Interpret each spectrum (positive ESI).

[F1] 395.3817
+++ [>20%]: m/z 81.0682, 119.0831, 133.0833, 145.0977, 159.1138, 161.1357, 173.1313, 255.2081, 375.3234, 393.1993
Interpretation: Unassigned. RT = 7.1 min

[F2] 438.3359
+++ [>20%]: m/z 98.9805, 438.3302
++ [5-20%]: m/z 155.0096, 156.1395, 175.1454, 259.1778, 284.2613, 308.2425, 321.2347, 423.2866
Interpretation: Unassigned. RT = 7.8 min

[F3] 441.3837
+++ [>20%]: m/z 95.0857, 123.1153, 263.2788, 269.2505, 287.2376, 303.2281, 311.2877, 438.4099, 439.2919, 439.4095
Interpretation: Small ions: 95.0857 C7H11+. RT = 8.1 min

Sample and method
Organism: Homo sapiens
Instrument: maXis impact HD
Preparation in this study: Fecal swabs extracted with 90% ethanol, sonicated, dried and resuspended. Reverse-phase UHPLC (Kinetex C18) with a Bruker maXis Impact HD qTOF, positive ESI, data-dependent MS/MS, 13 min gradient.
Material: stool (fecal swab)
Method: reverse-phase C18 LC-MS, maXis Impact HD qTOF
Extract: 90% ethanol-water
Study: American Gut Phase 1 - Metabolomics
MassIVE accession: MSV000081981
